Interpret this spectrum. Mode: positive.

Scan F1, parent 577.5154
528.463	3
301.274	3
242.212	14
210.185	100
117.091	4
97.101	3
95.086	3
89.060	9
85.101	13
Candidate ion formulas, none certain: C32H69N2O6+ (score 0.53, explains 100%). Top candidate: [M+NH4]+ of C32H65NO6. If C32H69N2O6+: fragment formulas: 242.212 C14H28NO2+, 210.185 C13H24NO+, 85.101 C6H13+. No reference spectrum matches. Elutes at 727 s.

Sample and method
MS platform: Q Exactive
This injection: run type: blank
Dataset: DOM - Patagonia Fjord
Tags: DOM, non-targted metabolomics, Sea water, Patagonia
